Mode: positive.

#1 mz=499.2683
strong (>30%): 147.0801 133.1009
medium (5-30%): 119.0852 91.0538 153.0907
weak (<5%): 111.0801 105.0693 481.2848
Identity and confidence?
Ion formula probably C29H39O7+. RT = 350 s.
Assigned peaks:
  91.0538 C7H7+
  119.0852 C9H11+
  133.1009 C10H13+
  147.0801 C10H11O+
  153.0907 C9H13O2+

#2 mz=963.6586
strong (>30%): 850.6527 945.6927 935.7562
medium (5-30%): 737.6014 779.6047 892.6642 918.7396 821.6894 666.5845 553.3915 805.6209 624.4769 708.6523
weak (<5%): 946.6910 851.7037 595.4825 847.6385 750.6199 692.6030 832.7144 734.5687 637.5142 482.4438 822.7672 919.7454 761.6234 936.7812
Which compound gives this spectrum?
Ion formula probably C48H87N10O10+. This ion alone may not settle the call. RT = 346 s.
Assigned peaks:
  666.5845 C33H76N7O6+
  708.6523 C45H82N5O+
  850.6527 C47H82N10O4+•

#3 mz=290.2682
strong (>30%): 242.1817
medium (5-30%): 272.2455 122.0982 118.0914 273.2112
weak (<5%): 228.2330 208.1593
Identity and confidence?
Ion formula probably C16H36NO3+. A better scan would help confirm this. Much of the strong signal is not assigned to this ion. RT = 348 s

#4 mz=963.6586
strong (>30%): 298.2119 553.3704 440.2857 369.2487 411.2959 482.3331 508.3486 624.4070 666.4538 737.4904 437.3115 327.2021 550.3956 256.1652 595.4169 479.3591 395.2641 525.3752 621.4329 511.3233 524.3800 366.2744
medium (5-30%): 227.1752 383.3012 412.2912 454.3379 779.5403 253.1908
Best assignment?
Ion formula probably C48H87N10O10+. This ion alone may not settle the call. RT = 346 s.
Assigned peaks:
  227.1752 C12H23N2O2+
  253.1908 C14H25N2O2+
  256.1652 C12H22N3O3+
  298.2119 C15H28N3O3+
  366.2744 C20H36N3O3+
  383.3012 C20H39N4O3+

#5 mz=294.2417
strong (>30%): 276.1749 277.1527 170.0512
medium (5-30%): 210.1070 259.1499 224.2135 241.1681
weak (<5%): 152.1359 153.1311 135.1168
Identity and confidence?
The ion is C18H32NO2+. A better scan would help confirm this. Much of the strong signal is not assigned to this ion. RT = 341 s

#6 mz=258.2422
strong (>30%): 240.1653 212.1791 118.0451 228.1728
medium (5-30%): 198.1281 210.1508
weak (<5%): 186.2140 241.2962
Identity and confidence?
Ion formula probably C15H32NO2+. Much of the strong signal is not assigned to this ion. RT = 347 s

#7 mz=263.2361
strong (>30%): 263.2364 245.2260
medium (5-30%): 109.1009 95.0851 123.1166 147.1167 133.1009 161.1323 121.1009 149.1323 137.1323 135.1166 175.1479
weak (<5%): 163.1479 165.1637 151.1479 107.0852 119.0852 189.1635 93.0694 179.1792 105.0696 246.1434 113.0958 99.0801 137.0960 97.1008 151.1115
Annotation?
The ion is C18H31O+. Class: Fatty Acyls. RT = 355 s.
Assigned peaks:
  93.0694 C7H9+ (C11H22O lost)
  95.0851 C7H11+ (C11H20O lost)
  97.1008 C7H13+ (C11H18O lost)
  99.0801 C6H11O+ (C12H20 lost)
  105.0696 C8H9+ (C10H22O lost)
  107.0852 C8H11+ (C10H20O lost)
  109.1009 C8H13+ (C10H18O lost)
  113.0958 C7H13O+ (C11H18 lost)
  119.0852 C9H11+ (C9H20O lost)
  121.1009 C9H13+ (C9H18O lost)
  123.1166 C9H15+ (C9H16O lost)
  133.1009 C10H13+ (C8H18O lost)
  135.1166 C10H15+ (C8H16O lost)
  137.0960 C9H13O+ (C9H18 lost)
  137.1323 C10H17+ (C8H14O lost)
  147.1167 C11H15+ (C7H16O lost)
  149.1323 C11H17+ (C7H14O lost)
  151.1115 C10H15O+ (C8H16 lost)
  151.1479 C11H19+ (C7H12O lost)
  161.1323 C12H17+ (C6H14O lost)
  163.1479 C12H19+ (C6H12O lost)
  165.1637 C12H21+ (C6H10O lost)
  175.1479 C13H19+ (C5H12O lost)
  179.1792 C13H23+ (C5H8O lost)
  189.1635 C14H21+ (C4H10O lost)
  245.2260 C18H29+ (H2O lost)
  263.2364 precursor

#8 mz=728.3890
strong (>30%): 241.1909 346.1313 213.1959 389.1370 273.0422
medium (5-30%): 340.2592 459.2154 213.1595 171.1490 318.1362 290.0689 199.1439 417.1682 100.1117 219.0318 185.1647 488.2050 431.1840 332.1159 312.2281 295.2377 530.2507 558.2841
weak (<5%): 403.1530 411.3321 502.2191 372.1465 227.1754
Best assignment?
Fragments with one fitting formula: 171.1490 C9H19N2O+, 100.1117 C6H14N+. RT = 342 s

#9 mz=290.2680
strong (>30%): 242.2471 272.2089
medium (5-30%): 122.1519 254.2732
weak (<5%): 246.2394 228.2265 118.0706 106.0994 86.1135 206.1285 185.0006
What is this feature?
Likely formula C16H35NO3 ([M+H]+, ion C16H36NO3+). RT = 338 s.
Assigned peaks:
  242.2471 C15H32NO+ (CH4O2 lost)

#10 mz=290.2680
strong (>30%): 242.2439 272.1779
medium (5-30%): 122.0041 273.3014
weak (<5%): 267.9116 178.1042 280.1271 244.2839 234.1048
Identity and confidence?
Ion formula probably C16H36NO3+. A better scan would help confirm this. Much of the strong signal is not assigned to this ion. RT = 358 s

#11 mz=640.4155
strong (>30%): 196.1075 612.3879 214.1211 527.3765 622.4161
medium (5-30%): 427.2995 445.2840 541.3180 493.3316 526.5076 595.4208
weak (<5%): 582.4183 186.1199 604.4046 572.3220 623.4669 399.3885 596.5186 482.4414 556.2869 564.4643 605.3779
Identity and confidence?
Tentatively Enniatin B, CC(C)C1OC(=O)C(C(C)C)N(C)C(=O)C(C(C)C)OC(=O)C(C(C)C)N(C)C(=O)C(C(C)C)OC(=O)C(C(C)C)N(C)C1=O (C33H57N3O9, [M+H]+). Class: Peptidomimetics. A better scan would help confirm this. RT = 360 s.
Assigned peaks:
  196.1075 C9H14N3O2+
  427.2995 C19H43N2O8+
  493.3316 C32H45O4+ (CH13N3O5 lost)
Ranked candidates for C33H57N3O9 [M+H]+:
  Enniatin B, CC(C)C1OC(=O)C(C(C)C)N(C)C(=O)C(C(C)C)OC(=O)C(C(C)C)N(C)C(=O)C(C(C)C)OC(=O)C(C(C)C)N(C)C1=O, p=0.59
  CCC(C)C1OC(=O)C(C(C)C)NC(=O)C(C(C)C)OC(=O)C(C(C)C)N(C)C(=O)C(C(C)C)OC(=O)C(C(C)C)N(C)C1=O, p=0.05
  CCCC1OC(=O)C(C(C)C)N(C)C(=O)C(CCC)OC(=O)C(C(C)C)N(C)C(=O)C(CCC)OC(=O)C(C(C)C)N(C)C1=O, p=0.05
  none of these, p=0.31

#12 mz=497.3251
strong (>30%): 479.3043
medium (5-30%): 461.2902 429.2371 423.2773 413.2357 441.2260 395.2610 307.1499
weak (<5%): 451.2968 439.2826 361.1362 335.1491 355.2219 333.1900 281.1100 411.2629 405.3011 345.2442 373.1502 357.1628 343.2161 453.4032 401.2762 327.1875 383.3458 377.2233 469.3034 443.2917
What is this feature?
The ion is C31H45O5+. A better scan would help confirm this. Much of the strong signal is not assigned to this ion. RT = 352 s

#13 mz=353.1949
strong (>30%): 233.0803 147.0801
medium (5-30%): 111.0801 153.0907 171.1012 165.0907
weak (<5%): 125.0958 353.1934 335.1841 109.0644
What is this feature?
Likely formula C19H28O6 ([M+H]+, ion C19H29O6+). RT = 362 s

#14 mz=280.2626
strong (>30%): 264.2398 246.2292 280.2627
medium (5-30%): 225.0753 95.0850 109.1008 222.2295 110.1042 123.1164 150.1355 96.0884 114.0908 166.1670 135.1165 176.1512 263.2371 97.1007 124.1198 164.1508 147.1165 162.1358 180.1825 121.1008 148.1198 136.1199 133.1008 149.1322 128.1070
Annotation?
The ion is C18H34NO+. A better scan would help confirm this. Much of the strong signal is not assigned to this ion. RT = 362 s

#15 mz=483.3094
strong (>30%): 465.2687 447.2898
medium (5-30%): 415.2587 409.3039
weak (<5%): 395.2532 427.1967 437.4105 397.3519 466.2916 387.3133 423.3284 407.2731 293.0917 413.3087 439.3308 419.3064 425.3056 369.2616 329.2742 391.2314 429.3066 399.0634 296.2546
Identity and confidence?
The ion is C30H43O5+. A better scan would help confirm this. Much of the strong signal is not assigned to this ion. RT = 352 s

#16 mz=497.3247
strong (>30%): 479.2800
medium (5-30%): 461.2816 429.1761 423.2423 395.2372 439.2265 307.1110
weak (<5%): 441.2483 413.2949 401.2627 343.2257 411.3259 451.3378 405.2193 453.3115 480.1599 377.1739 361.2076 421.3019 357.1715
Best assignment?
The ion is C31H45O5+. A better scan would help confirm this. Much of the strong signal is not assigned to this ion. RT = 362 s

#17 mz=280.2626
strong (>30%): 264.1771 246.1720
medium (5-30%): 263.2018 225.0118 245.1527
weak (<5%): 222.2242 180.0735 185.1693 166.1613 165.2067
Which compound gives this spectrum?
Ion formula probably C18H34NO+. Much of the strong signal is not assigned to this ion. RT = 362 s

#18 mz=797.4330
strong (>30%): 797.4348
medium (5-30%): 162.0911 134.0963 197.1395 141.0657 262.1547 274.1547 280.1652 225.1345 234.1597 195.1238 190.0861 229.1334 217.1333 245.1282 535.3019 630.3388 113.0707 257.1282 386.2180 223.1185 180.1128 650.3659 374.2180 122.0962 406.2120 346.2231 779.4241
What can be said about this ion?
Precursor loses H2O to 779.4241. Fragments with one fitting formula: 141.0657 C6H9N2O2+, 134.0963 C9H12N+, 122.0962 C8H12N+, 113.0707 C5H9N2O+. RT = 356 s

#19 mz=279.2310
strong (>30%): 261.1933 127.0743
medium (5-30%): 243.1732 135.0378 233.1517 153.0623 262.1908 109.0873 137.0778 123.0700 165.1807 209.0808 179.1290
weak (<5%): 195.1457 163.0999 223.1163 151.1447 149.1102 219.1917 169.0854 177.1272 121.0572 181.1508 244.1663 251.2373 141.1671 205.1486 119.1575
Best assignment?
Ion formula probably C18H31O2+. Much of the strong signal is not assigned to this ion. RT = 354 s

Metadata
Source given for the study: soil microbial community
Acquired on: LTQ Orbitrap Velos Pro
This injection: time: 10 min after wet-up; method: LC-MS/MS positive mode, reversed-phase lipidomics; material: arid grassland soil; treatment: rewetting with water to 19% gravimetric water
Title: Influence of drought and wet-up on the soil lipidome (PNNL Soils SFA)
